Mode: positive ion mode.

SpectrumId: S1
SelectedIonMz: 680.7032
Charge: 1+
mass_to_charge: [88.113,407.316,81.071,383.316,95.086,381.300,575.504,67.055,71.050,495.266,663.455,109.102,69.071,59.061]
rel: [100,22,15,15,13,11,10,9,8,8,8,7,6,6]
Small ions: 109.102 C8H13+, 95.086 C7H11+, 88.113 C5H14N+, 81.071 C6H9+, 71.050 C4H7O+, 69.071 C5H9+, 67.055 C5H7+, 59.061 C2H7N2+. RT 11.2 min.

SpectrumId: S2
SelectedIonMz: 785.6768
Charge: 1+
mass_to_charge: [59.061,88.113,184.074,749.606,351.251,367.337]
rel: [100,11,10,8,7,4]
Best ion formula, uncertain: C49H89N2O5+. Another ion of the same compound would help confirm this. RT 11.2 min.
Peaks:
  367.337 C27H43+
  184.074 C9H12O4+•
  88.113 C5H14N+
  59.061 C2H7N2+

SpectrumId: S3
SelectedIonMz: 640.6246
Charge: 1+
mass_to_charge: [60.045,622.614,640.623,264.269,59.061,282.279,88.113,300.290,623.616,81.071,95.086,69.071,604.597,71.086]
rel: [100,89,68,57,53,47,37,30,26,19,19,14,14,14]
Tentatively the lipid Cer 40:0;O3 (C40H81NO4, [M+H]+). RT 11.3 min.
Peaks:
  640.623 precursor
  622.614 C40H80NO3+ loss of H2O
  300.290 C18H38NO2+
  282.279 C18H36NO+
  264.269 C18H34N+
  95.086 C7H11+
  88.113 C5H14N+
  81.071 C6H9+
  71.086 C5H11+
  69.071 C5H9+
  60.045 C2H6NO+

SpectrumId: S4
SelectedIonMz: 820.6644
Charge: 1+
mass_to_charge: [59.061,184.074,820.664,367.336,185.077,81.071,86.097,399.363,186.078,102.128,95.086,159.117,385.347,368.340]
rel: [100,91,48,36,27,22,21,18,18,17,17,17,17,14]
Small ions: 159.117 C12H15+, 102.128 C6H16N+, 95.086 C7H11+, 86.097 C5H12N+, 81.071 C6H9+, 59.061 C2H7N2+. RT 11.3 min.

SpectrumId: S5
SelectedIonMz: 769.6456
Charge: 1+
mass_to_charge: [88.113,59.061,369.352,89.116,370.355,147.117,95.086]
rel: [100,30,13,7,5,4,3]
Small ions: 88.113 C5H14N+, 59.061 C2H7N2+. RT 11.3 min.

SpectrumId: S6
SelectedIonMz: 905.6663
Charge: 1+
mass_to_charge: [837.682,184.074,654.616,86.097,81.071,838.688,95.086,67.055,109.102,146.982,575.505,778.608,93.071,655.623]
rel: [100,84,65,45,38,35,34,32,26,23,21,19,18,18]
Small ions: 109.102 C8H13+, 95.086 C7H11+, 93.071 C7H9+, 86.097 C5H12N+, 81.071 C6H9+, 67.055 C5H7+. RT 11.4 min.

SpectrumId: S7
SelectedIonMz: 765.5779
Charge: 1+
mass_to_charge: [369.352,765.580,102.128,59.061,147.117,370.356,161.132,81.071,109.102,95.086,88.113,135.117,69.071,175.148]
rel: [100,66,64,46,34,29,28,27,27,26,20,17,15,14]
Ion C47H82KO5+, likely [M+K]+ of C47H82O5; structure open. Another ion of the same compound would help confirm this. RT 11.4 min.
Peaks:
  765.580 precursor
  369.352 C27H45+
  175.148 C13H19+
  161.132 C12H17+
  147.117 C11H15+
  135.117 C10H15+
  109.102 C8H13+
  95.086 C7H11+
  81.071 C6H9+
  69.071 C5H9+

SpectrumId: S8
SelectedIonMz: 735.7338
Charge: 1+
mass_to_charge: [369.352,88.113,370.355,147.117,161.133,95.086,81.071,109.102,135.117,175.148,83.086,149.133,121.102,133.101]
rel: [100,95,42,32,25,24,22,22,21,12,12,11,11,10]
Ranked ion formulas (unconfirmed): C47H95N2O3+ (score 0.27, explains 100%). Small ions: 161.133 C12H17+, 149.133 C11H17+, 147.117 C11H15+, 135.117 C10H15+, 133.101 C10H13+, 121.102 C9H13+, 109.102 C8H13+, 95.086 C7H11+, 88.113 C5H14N+, 83.086 C6H11+, 81.071 C6H9+. RT 11.4 min.

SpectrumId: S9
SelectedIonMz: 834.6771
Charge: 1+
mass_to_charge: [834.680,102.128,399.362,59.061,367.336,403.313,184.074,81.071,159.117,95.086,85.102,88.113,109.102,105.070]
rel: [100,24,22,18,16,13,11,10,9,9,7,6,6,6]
Small ions: 159.117 C12H15+, 109.102 C8H13+, 105.070 C8H9+, 102.128 C6H16N+, 95.086 C7H11+, 88.113 C5H14N+, 85.102 C6H13+, 81.071 C6H9+, 59.061 C2H7N2+. RT 11.5 min.

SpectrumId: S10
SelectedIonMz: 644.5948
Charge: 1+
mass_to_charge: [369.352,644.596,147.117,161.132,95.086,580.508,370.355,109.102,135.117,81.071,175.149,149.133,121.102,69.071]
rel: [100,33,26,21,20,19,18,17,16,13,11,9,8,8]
Likely the lipid Cer 40:1;O2 (C40H79NO3, [M+Na]+). Another ion of the same compound would help confirm this. RT 11.5 min.
Peaks:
  644.596 precursor
  175.149 C13H19+
  161.132 C12H17+
  149.133 C11H17+
  147.117 C11H15+
  135.117 C10H15+
  121.102 C9H13+
  109.102 C8H13+
  95.086 C7H11+
  81.071 C6H9+
  69.071 C5H9+

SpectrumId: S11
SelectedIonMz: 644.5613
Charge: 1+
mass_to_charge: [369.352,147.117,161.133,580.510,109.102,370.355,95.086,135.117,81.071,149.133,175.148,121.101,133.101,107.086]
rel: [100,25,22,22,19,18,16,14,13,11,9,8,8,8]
Best ion formula, uncertain: C41H74NO4+. Class: Steroids and steroid derivatives. RT 11.5 min.
Peaks:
  580.510 C39H66NO2+ loss of C2H8O2
  369.352 C27H45+
  175.148 C13H19+
  161.133 C12H17+
  149.133 C11H17+
  147.117 C11H15+
  135.117 C10H15+
  133.101 C10H13+
  121.101 C9H13+
  109.102 C8H13+
  107.086 C8H11+
  95.086 C7H11+
  81.071 C6H9+

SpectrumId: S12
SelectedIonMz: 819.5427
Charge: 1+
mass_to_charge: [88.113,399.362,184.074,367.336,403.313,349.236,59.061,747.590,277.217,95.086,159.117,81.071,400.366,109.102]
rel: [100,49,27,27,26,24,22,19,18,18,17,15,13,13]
Small ions: 159.117 C12H15+, 109.102 C8H13+, 95.086 C7H11+, 88.113 C5H14N+, 81.071 C6H9+, 59.061 C2H7N2+. RT 11.5 min.

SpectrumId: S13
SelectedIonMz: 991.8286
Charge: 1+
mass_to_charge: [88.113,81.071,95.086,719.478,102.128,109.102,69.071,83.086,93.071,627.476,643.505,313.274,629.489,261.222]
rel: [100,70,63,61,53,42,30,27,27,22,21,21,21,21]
Small ions: 109.102 C8H13+, 102.128 C6H16N+, 95.086 C7H11+, 93.071 C7H9+, 88.113 C5H14N+, 83.086 C6H11+, 81.071 C6H9+, 69.071 C5H9+. RT 11.6 min.

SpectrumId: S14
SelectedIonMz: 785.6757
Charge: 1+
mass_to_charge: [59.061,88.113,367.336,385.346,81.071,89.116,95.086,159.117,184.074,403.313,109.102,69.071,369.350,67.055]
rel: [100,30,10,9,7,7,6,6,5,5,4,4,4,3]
Small ions: 159.117 C12H15+, 95.086 C7H11+, 88.113 C5H14N+, 81.071 C6H9+, 59.061 C2H7N2+. RT 11.7 min.

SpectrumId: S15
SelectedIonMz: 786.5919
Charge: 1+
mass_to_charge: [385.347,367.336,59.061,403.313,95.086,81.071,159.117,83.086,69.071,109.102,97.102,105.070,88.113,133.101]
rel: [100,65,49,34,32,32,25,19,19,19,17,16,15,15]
Small ions: 159.117 C12H15+, 133.101 C10H13+, 109.102 C8H13+, 105.070 C8H9+, 97.102 C7H13+, 95.086 C7H11+, 88.113 C5H14N+, 83.086 C6H11+, 81.071 C6H9+, 69.071 C5H9+, 59.061 C2H7N2+. RT 11.8 min.

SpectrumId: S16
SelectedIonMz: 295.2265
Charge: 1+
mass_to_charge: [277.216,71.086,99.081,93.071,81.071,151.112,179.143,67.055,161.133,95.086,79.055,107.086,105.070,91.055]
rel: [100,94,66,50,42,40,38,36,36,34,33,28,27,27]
Ion C18H31O3+, likely [M+H]+ of C18H30O3; structure open. RT 11.8 min.
Peaks:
  277.216 C18H29O2+ loss of H2O
  179.143 C12H19O+
  161.133 C12H17+
  151.112 C10H15O+
  107.086 C8H11+
  105.070 C8H9+
  99.081 C6H11O+
  95.086 C7H11+
  93.071 C7H9+
  91.055 C7H7+
  81.071 C6H9+
  79.055 C6H7+
  71.086 C5H11+
  67.055 C5H7+

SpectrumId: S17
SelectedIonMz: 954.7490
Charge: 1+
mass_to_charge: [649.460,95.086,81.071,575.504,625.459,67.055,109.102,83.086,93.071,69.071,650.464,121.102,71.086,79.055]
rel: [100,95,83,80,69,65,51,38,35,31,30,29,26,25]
Small ions: 121.102 C9H13+, 109.102 C8H13+, 95.086 C7H11+, 93.071 C7H9+, 83.086 C6H11+, 81.071 C6H9+, 79.055 C6H7+, 71.086 C5H11+, 69.071 C5H9+, 67.055 C5H7+. RT 11.8 min.

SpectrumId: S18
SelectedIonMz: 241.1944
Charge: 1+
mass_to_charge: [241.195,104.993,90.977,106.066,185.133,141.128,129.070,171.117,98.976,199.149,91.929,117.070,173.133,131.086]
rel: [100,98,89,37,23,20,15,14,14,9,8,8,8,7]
Composition C18H25+; not identified further. A better scan would help confirm this. Much of the strong signal is not assigned to this ion. RT 11.9 min.

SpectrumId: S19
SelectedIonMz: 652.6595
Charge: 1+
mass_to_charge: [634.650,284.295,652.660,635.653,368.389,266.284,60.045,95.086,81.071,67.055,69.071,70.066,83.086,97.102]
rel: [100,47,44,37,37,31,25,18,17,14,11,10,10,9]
Likely the lipid Cer 42:0;O2 (C42H85NO3, [M+H]+). RT 11.9 min.
Peaks:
  652.660 precursor
  634.650 C42H84NO2+ loss of H2O
  368.389 C24H50NO+
  284.295 C18H38NO+
  266.284 C18H36N+
  97.102 C7H13+
  95.086 C7H11+
  83.086 C6H11+
  81.071 C6H9+
  70.066 C4H8N+
  69.071 C5H9+
  67.055 C5H7+
  60.045 C2H6NO+

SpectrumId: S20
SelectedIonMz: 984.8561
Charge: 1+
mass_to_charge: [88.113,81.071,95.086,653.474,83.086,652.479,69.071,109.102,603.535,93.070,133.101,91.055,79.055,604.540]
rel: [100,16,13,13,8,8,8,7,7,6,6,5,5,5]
Small ions: 133.101 C10H13+, 109.102 C8H13+, 95.086 C7H11+, 93.070 C7H9+, 91.055 C7H7+, 88.113 C5H14N+, 83.086 C6H11+, 81.071 C6H9+, 69.071 C5H9+. RT 12.0 min.

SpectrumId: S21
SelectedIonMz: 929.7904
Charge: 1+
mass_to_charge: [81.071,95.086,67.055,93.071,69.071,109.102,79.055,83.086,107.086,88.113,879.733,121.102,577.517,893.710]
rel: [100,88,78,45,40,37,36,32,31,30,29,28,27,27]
Best ion formula, uncertain: C57H105N2O7+. Another ion of the same compound would help confirm this. RT 12.0 min.
Peaks:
  879.733 C56H97NO6+•
  577.517 C32H69N2O6+
  121.102 C9H13+
  109.102 C8H13+
  107.086 C8H11+
  95.086 C7H11+
  93.071 C7H9+
  88.113 C5H14N+
  83.086 C6H11+
  81.071 C6H9+
  79.055 C6H7+
  69.071 C5H9+
  67.055 C5H7+

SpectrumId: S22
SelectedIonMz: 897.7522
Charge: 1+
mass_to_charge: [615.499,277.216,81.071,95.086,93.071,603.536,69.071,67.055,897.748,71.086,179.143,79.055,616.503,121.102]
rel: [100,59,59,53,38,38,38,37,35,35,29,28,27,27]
Best ion formula, uncertain: C55H102NaO7+. RT 12.0 min.
Peaks:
  897.748 precursor
  179.143 C12H19O+
  121.102 C9H13+
  95.086 C7H11+
  93.071 C7H9+
  81.071 C6H9+
  79.055 C6H7+
  71.086 C5H11+
  69.071 C5H9+
  67.055 C5H7+

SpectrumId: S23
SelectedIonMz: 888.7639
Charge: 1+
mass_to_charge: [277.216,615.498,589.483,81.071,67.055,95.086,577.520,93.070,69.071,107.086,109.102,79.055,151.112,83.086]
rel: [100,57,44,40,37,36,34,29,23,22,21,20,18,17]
Best ion formula, uncertain: C55H102NO7+. RT 12.0 min.
Peaks:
  615.498 C39H67O5+
  589.483 C37H65O5+
  577.520 C37H69O4+
  277.216 C18H29O2+
  151.112 C10H15O+
  109.102 C8H13+
  107.086 C8H11+
  95.086 C7H11+
  93.070 C7H9+
  83.086 C6H11+
  81.071 C6H9+
  79.055 C6H7+
  69.071 C5H9+
  67.055 C5H7+

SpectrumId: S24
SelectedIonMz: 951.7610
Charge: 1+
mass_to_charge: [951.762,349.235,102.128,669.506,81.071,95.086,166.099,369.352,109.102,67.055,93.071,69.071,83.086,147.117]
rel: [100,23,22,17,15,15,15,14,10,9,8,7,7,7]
Best ion formula, uncertain: C58H104NaO8+. RT 12.0 min.
Peaks:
  951.762 precursor
  669.506 C40H70NaO6+
  349.235 C19H34NaO4+
  166.099 C10H14O2+•
  147.117 C11H15+
  109.102 C8H13+
  95.086 C7H11+
  93.071 C7H9+
  83.086 C6H11+
  81.071 C6H9+
  69.071 C5H9+
  67.055 C5H7+

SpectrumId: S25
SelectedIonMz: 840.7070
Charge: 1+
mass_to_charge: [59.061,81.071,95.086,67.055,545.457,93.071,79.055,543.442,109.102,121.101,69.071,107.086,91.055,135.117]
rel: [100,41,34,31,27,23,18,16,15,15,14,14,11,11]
Composition C53H94NO6+; not identified further. Class: Glycerolipids. RT 12.0 min.
Peaks:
  545.457 C35H61O4+
  543.442 C35H59O4+
  135.117 C10H15+
  121.101 C9H13+
  109.102 C8H13+
  107.086 C8H11+
  95.086 C7H11+
  93.071 C7H9+
  91.055 C7H7+
  81.071 C6H9+
  79.055 C6H7+
  69.071 C5H9+
  67.055 C5H7+

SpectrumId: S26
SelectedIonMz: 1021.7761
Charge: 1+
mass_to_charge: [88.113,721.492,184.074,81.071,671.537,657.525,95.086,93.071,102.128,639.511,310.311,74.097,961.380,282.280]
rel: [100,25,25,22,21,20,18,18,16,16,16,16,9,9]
Best ion formula, uncertain: C62H105N2O9+. Another ion of the same compound would help confirm this. RT 12.0 min.
Peaks:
  721.492 C44H67NO7+•
  671.537 C41H71N2O5+
  639.511 C40H67N2O4+
  310.311 C20H40NO+
  282.280 C18H36NO+
  184.074 C9H12O4+•
  102.128 C6H16N+
  95.086 C7H11+
  93.071 C7H9+
  88.113 C5H14N+
  81.071 C6H9+
  74.097 C4H12N+

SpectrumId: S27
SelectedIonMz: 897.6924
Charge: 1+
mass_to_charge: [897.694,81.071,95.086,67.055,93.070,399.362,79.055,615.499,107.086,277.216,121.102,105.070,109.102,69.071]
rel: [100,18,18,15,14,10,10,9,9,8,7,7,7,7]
Best ion formula, uncertain: C54H98KO7+. RT 12.1 min.
Peaks:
  897.694 precursor
  615.499 C39H67O5+
  399.362 C28H47O+
  277.216 C18H29O2+
  121.102 C9H13+
  109.102 C8H13+
  107.086 C8H11+
  105.070 C8H9+
  95.086 C7H11+
  93.070 C7H9+
  81.071 C6H9+
  79.055 C6H7+
  69.071 C5H9+
  67.055 C5H7+

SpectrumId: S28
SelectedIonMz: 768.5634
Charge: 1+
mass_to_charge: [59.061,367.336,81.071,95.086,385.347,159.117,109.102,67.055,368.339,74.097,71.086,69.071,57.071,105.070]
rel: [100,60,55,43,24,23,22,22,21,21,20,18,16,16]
Small ions: 159.117 C12H15+, 109.102 C8H13+, 105.070 C8H9+, 95.086 C7H11+, 81.071 C6H9+, 74.097 C4H12N+, 71.086 C5H11+, 69.071 C5H9+, 67.055 C5H7+, 59.061 C2H7N2+, 57.071 C4H9+. RT 12.1 min.

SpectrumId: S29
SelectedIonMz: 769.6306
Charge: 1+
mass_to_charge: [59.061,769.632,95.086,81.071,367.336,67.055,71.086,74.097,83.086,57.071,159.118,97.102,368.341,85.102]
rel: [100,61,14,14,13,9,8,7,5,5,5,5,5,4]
Best ion formula, uncertain: C47H86NaO6+. A better scan would help confirm this. RT 12.2 min.

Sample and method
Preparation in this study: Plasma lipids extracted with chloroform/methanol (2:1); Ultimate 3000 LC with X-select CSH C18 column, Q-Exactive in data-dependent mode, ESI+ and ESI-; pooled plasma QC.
Sample: run type: pooled QC
Dataset: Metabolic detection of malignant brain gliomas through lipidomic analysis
